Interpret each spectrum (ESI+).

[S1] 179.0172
add_peak(150.9512, 10)
add_peak(147.0048, 5)
add_peak(137.9994, 3)
add_peak(134.9562, 6)
add_peak(117.0030, 17)
add_peak(116.0053, 18)
add_peak(107.9978, 10)
add_peak(107.0000, 9)
add_peak(101.0033, 100) = C2H6NaOS+ (C2H6OS lost)
add_peak(79.0215, 3)
Result: Ion formula probably C4H12NaO2S2+. (p = 0.86). Elutes at 0.7 min.

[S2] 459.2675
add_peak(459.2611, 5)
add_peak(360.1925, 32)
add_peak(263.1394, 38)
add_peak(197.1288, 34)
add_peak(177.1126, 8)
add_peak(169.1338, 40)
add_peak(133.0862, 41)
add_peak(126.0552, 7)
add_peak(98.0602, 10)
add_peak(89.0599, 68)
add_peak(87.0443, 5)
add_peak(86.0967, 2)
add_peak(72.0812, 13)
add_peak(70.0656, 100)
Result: Small ions: 169.1338 C9H17N2O+, 133.0862 C6H13O3+, 126.0552 C6H8NO2+, 98.0602 C5H8NO+, 89.0599 C4H9O2+, 87.0443 C4H7O2+, 72.0812 C4H10N+, 70.0656 C4H8N+. Possible markers: 133.0862 (polyethylene glycol unit), 89.0599 (polyethylene glycol unit), 70.0656 (proline immonium). Formula: undetermined. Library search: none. Elutes at 4.4 min.

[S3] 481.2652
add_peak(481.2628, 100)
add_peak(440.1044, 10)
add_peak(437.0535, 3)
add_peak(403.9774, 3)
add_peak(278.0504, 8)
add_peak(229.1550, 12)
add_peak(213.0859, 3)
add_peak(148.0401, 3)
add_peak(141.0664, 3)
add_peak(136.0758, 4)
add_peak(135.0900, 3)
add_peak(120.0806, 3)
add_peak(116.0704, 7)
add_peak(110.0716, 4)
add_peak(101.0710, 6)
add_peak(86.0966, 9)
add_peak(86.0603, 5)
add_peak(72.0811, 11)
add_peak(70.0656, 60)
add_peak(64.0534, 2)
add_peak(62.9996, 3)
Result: Small ions: 141.0664 C6H9N2O2+, 136.0758 C8H10NO+, 120.0806 C8H10N+, 116.0704 C5H10NO2+, 110.0716 C5H8N3+, 101.0710 C4H9N2O+, 86.0966 C5H12N+, 86.0603 C4H8NO+, 72.0811 C4H10N+, 70.0656 C4H8N+. Possible markers: 70.0656 (proline immonium). Formula: undetermined. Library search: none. Elutes at 4.7 min.

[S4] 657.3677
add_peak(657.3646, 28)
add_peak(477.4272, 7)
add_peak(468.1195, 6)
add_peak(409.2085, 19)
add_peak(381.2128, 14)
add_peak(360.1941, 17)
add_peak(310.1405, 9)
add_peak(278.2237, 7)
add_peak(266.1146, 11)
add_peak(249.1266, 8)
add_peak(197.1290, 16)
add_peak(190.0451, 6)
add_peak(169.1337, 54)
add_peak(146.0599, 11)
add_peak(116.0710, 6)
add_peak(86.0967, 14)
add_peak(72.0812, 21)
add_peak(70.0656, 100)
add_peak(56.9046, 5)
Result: Small ions: 169.1337 C9H17N2O+, 116.0710 C5H10NO2+, 86.0967 C5H12N+, 72.0812 C4H10N+, 70.0656 C4H8N+. Possible markers: 70.0656 (proline immonium). Formula: undetermined. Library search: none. Elutes at 5.5 min.

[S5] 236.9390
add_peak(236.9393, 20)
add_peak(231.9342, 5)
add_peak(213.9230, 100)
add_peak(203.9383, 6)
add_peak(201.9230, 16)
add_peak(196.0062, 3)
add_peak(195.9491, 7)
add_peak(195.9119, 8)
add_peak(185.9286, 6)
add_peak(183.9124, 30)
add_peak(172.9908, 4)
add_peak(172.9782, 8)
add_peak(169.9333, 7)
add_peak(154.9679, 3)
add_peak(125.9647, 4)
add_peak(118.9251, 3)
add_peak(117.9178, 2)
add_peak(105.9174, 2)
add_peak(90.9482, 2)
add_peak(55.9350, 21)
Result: Reads as inorganic or metal-containing ion. (p = 0.80). Elutes at 15.0 min.

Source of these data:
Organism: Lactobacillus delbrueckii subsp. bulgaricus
MS platform: Q Exactive
Study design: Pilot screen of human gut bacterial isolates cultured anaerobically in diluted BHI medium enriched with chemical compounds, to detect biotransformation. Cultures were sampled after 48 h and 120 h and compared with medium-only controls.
Extract: methanol-water (1:1)
Time: 120 h
Medium: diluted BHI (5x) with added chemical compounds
Setting: anaerobic culture
Method: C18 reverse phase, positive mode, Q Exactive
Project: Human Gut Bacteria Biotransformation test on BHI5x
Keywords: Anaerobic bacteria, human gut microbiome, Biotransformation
